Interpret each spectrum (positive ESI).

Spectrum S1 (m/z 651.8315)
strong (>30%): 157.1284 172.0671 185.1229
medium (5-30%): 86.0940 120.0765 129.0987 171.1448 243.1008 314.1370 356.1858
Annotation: By mass alone: 86.0940 C5H12N+. Eluted at 3.3 min.

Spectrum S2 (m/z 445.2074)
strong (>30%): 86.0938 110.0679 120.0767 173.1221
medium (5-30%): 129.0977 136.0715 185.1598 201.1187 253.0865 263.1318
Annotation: No confident match or formula. Eluted at 3.6 min.

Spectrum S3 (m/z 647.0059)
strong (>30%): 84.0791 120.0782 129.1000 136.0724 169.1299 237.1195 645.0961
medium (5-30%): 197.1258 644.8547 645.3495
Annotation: By mass alone: 84.0791 C5H10N+. Eluted at 4.3 min.

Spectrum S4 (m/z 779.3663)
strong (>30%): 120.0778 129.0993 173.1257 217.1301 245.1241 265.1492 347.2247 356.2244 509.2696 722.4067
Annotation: Unassigned. Eluted at 4.4 min.

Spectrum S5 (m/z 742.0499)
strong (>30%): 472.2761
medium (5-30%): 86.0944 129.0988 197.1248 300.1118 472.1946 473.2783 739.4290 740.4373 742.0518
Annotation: By mass alone: 86.0944 C5H12N+. Eluted at 3.7 min.

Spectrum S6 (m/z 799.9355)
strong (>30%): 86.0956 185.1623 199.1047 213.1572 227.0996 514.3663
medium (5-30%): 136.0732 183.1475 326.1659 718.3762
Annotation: By mass alone: 86.0956 C5H12N+. Eluted at 4.3 min.

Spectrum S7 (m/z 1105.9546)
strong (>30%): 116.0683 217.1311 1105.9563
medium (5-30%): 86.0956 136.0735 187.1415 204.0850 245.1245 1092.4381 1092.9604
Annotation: By mass alone: 116.0683 C5H10NO2+, 86.0956 C5H12N+. Eluted at 4.4 min.

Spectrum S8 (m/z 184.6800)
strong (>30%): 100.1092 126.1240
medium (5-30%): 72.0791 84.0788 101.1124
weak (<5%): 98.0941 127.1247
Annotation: No confident match or formula. Eluted at 3.7 min.

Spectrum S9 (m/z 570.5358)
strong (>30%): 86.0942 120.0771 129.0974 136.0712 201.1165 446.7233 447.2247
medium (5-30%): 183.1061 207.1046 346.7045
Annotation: By mass alone: 86.0942 C5H12N+. Eluted at 3.5 min.

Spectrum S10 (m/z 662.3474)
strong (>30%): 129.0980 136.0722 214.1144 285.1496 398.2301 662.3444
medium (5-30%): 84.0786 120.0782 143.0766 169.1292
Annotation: By mass alone: 84.0786 C5H10N+. Eluted at 3.7 min.

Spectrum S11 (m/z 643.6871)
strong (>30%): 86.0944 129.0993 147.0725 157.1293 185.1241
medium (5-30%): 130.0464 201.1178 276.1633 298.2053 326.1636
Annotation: By mass alone: 86.0944 C5H12N+. Eluted at 3.7 min.

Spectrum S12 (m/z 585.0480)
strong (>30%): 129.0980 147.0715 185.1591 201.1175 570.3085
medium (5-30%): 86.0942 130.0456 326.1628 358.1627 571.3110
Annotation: By mass alone: 86.0942 C5H12N+. Eluted at 3.5 min.

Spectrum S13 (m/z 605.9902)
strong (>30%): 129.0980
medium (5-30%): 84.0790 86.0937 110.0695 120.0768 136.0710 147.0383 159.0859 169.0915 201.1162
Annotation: By mass alone: 84.0790 C5H10N+. Eluted at 3.6 min.

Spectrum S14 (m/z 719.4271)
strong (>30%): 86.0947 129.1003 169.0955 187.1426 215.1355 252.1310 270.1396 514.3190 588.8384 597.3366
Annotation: By mass alone: 86.0947 C5H12N+. Eluted at 4.2 min.

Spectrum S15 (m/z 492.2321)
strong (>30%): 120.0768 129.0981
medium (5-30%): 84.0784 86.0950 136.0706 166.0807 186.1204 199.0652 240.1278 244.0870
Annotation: By mass alone: 86.0950 C5H12N+, 84.0784 C5H10N+. Eluted at 3.4 min.

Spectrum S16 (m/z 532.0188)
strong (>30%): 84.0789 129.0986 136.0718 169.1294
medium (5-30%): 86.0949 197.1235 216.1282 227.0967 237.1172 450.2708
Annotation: By mass alone: 86.0949 C5H12N+, 84.0789 C5H10N+. Eluted at 3.2 min.

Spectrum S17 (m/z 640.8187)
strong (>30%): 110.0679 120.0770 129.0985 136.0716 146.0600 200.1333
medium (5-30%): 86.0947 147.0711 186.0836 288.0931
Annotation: By mass alone: 86.0947 C5H12N+. Eluted at 3.7 min.

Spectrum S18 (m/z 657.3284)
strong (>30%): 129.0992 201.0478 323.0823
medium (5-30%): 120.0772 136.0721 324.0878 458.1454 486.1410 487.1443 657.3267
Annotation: Unknown. Eluted at 3.5 min.

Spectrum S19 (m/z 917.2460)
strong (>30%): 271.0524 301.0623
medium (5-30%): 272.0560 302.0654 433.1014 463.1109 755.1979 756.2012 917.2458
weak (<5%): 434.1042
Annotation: Tentative composition C39H49O25+. Eluted at 3.3 min.
Assigned peaks: 917.2458 = C39H49O25+ precursor; 755.1979 = C33H39O20+

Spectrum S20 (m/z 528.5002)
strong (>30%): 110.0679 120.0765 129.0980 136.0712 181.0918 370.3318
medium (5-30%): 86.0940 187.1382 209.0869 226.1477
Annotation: By mass alone: 86.0940 C5H12N+. Eluted at 3.6 min.

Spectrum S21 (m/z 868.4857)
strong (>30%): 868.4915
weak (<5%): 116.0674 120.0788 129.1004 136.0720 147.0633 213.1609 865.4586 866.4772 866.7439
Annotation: No annotation. Eluted at 4.5 min.

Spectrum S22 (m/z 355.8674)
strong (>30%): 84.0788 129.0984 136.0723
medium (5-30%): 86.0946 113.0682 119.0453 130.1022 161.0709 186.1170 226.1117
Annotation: By mass alone: 86.0946 C5H12N+, 84.0788 C5H10N+. Eluted at 3.3 min.

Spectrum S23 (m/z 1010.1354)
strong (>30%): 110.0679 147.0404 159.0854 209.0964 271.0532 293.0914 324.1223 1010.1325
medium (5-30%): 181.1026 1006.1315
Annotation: Not annotated. Eluted at 3.6 min.

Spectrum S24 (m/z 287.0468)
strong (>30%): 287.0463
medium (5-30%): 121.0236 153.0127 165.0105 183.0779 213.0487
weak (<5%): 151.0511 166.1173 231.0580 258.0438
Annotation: Mass differences fit C2H2O3 to 213.0487. Eluted at 3.5 min.

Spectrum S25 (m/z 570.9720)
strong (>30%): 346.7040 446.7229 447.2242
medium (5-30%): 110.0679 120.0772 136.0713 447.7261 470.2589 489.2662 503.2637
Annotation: Unassigned. Eluted at 3.6 min.

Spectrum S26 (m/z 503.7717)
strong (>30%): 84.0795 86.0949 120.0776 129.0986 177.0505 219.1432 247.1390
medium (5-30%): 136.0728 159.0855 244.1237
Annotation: By mass alone: 86.0949 C5H12N+, 84.0795 C5H10N+. Eluted at 3.1 min.

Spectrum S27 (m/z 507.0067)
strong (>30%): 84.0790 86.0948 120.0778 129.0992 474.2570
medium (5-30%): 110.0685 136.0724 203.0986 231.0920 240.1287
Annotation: By mass alone: 86.0948 C5H12N+, 84.0790 C5H10N+. Eluted at 3.1 min.

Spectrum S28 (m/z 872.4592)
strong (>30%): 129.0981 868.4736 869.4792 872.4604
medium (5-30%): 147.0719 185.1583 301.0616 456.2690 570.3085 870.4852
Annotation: Not annotated. Eluted at 3.5 min.

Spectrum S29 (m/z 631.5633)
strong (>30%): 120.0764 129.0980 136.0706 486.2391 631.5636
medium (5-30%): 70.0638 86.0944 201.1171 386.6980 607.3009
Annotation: By mass alone: 86.0944 C5H12N+, 70.0638 C4H8N+. Eluted at 3.6 min.

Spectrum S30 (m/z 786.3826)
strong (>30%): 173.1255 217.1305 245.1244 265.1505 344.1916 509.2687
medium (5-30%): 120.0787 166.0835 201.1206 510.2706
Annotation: No annotation. Eluted at 4.4 min.

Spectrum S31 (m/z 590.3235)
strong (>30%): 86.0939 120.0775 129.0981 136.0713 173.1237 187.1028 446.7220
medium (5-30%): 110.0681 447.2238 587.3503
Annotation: By mass alone: 86.0939 C5H12N+. Eluted at 3.6 min.

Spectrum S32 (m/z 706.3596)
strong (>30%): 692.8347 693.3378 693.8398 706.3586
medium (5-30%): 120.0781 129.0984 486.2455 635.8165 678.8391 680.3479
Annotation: No confident match or formula. Eluted at 3.7 min.

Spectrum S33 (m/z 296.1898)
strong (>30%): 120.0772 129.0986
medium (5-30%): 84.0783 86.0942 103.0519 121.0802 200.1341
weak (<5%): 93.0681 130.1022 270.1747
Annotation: By mass alone: 86.0942 C5H12N+, 84.0783 C5H10N+. Eluted at 3.3 min.

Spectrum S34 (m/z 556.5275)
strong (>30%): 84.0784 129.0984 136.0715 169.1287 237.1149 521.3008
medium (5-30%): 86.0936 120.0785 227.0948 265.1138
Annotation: By mass alone: 84.0784 C5H10N+. Eluted at 3.3 min.

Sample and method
Source: Solanum tuberosum
Instrument: maXis
Preparation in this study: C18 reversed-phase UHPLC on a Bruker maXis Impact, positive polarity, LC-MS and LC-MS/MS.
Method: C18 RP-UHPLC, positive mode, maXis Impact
Study: Food potato 2018
